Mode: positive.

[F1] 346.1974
- mid [5-25%]: 70.065 [C4H8N+] / 105.066 [C3H9N2O2+] / 173.128 [C8H17N2O2+] / 186.112 [C9H16NO3+] / 186.169 / 200.139 [C9H18N3O2+] / 201.124 [C9H17N2O3+] / 213.160 [C11H21N2O2+] / 216.098 [C8H14N3O4+] / 293.148 / 311.165
- high [above 25% of base peak]: 72.081 [C4H10N+] / 86.096 [C5H12N+] / 185.165 [C10H21N2O+]
Call: C15H28N3O6+; most likely C15H27N3O6 as [M+H]+. No structure assigned. Retention time: 40 s.
Structure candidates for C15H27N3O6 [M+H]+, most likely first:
  Val-Leu-Asp, CC(C)CC(NC(=O)C(N)C(C)C)C(=O)NC(CC(=O)O)C(=O)O, p=0.11
  Val-Ile-Asp, CCC(C)C(NC(=O)C(N)C(C)C)C(=O)NC(CC(=O)O)C(=O)O, p=0.05
  Leu-Val-Asp, CC(C)CC(N)C(=O)NC(C(=O)NC(CC(=O)O)C(=O)O)C(C)C, p=0.03
  none of these, p=0.81

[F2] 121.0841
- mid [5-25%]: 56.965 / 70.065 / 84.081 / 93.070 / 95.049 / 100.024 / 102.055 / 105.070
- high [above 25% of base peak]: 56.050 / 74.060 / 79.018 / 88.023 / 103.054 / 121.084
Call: The ion is C8H10N+. What was isolated is the M+1 isotope of that ion. Retention time: 41 s.

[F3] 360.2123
- low [below 5%]: 120.066 [C4H10NO3+] / 230.077 [C8H12N3O5+] / 231.100 [C14H15O3+] / 247.129 [C10H19N2O5+]
- mid [5-25%]: 70.065 [C4H8N+] / 87.100 / 140.068 / 148.061 [C5H10NO4+] / 213.160 [C11H21N2O2+] / 215.139 [C10H19N2O3+] / 243.133 [C11H19N2O4+]
- high [above 25% of base peak]: 72.081 [C4H10N+] / 86.096 [C5H12N+] / 185.165 [C10H21N2O+]
Call: Tentatively Leu-Val-Glu, CC(C)CC(N)C(=O)NC(C(=O)NC(CCC(=O)O)C(=O)O)C(C)C or a related isomer (C16H29N3O6, [M+H]+). Retention time: 42 s.
Structure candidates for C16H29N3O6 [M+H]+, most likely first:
  Leu-Val-Glu, CC(C)CC(N)C(=O)NC(C(=O)NC(CCC(=O)O)C(=O)O)C(C)C, p=0.08
  Val-Leu-Glu, CC(C)CC(NC(=O)C(N)C(C)C)C(=O)NC(CCC(=O)O)C(=O)O, p=0.06
  none of these, p=0.86

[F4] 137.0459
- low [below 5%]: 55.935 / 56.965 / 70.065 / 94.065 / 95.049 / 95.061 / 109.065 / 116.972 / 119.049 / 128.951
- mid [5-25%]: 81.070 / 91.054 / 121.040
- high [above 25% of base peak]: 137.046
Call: C5H5N4O+; most likely C5H4N4O as [M+H]+. No structure assigned. Retention time: 39 s.

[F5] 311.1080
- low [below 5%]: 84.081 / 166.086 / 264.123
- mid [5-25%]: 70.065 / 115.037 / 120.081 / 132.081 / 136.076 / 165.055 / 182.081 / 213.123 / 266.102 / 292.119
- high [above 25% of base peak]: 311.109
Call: Small ions: 132.081 C9H10N+, 120.081 C8H10N+, 84.081 C5H10N+, 70.065 C4H8N+. Retention time: 37 s.

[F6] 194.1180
- mid [5-25%]: 58.066 [C3H8N+] / 70.065 [C4H8N+] / 72.081 [C4H10N+] / 84.081 [C5H10N+] / 86.096 [C5H12N+] / 89.060 / 120.081 [C8H10N+] / 172.953 / 172.995 / 175.119 / 188.925 / 190.964
- high [above 25% of base peak]: 135.044 [C8H7O2+] / 194.118 [precursor]
Call: C11H16NO2+; most likely C11H15NO2 as [M+H]+. No structure assigned. Retention time: 39 s.

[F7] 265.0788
- mid [5-25%]: 70.065 [C4H8N+] / 72.081 [C4H10N+] / 84.081 [C5H10N+] / 144.048 / 146.064 / 149.032 [C5H6N2NaO2+] / 150.079 [C8H10N2O+•] / 200.128 / 248.055 / 265.079 [precursor]
- high [above 25% of base peak]: 86.096 [C5H12N+] / 120.044 [C7H6NO+] / 120.081 [C8H10N+] / 122.071
Call: The ion is C10H14N2NaO5+. Retention time: 38 s.

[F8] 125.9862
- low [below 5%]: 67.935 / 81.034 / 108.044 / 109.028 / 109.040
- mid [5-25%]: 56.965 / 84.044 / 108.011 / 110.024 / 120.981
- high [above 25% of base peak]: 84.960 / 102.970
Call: Probably not a sample metabolite as such: calcium adduct ion, CaC3H4NO2+. Retention time: 38 s.

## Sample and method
Organism or sample type: Mus musculus
Mass spectrometer: Q-Exactive
Preparation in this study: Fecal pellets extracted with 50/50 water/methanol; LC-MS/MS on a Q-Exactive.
Sample metadata: time: collection 9; cage: 2; genotype: LDLR knockout; extract: 50/50 water/methanol; setting: In chamber; dose: 8 weeks; material: feces; treatment: intermittent hypoxia (IHH); latitude and longitude as deposited: 32.84 N, 117.26 W; medium: high-fat diet
Title: Mouse Fecal Metabolites
